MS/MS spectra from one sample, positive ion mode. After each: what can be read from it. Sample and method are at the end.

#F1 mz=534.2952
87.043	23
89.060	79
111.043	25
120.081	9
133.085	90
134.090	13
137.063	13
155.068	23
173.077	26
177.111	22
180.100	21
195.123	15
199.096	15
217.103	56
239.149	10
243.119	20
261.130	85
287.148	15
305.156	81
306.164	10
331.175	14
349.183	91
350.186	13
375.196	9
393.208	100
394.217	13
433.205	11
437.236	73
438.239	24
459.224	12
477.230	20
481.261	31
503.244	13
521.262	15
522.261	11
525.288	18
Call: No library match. No confident formula. Fragments with one fitting formula: 89.060 C4H9O2+, 87.043 C4H7O2+. Possible markers: 89.060 (polyethylene glycol unit). RT = 221 s

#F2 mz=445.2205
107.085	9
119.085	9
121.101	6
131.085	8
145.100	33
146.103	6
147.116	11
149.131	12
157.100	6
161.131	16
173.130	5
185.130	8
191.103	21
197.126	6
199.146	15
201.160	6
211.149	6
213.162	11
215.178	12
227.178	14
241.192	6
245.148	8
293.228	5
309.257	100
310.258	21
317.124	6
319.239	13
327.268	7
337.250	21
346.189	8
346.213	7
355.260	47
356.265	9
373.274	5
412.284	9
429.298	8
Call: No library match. No confident formula. Fragments with one fitting formula: 157.100 C12H13+, 131.085 C10H11+, 121.101 C9H13+, 119.085 C9H11+. RT = 301 s

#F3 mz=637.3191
150.088	3
176.108	3
180.100	26
181.105	5
207.109	4
220.091	4
224.062	5
257.165	3
285.124	3
288.146	3
289.153	3
299.175	3
301.154	39
302.165	5
303.132	5	C16H24KO3+
303.165	4
304.132	3
305.185	3
313.151	3
329.145	4
335.126	4
345.143	100
346.146	35
346.187	3
347.150	5
385.178	5
387.121	3
429.168	12
430.172	4
431.179	12
432.186	3
516.231	7
523.264	3
634.472	3
Call: Ion formula probably C28H54KO13+. This ion alone may not settle the call. RT = 313 s

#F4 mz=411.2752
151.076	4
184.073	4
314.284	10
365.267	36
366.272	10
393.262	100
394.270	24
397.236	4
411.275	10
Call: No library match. Candidate ion formulas, none certain: C23H39O6+ (85% of fragment height). If right, neutral C23H38O6, [M+H]+. Assuming C23H39O6+: assigned ions: 393.262 C23H37O5+, 365.267 C22H37O4+. Precursor loses H2O to 393.262, CH2O2 to 365.267. RT = 406 s

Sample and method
Source: Homo sapiens
Instrument: maXis
Preparation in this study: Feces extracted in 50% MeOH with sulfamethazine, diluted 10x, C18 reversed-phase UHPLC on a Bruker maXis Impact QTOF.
Treatment: no buffer
Extract: 50% methanol
Method: C18 RP-UHPLC, Bruker maXis Impact
Clinical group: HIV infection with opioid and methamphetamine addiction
Material: feces
Dataset: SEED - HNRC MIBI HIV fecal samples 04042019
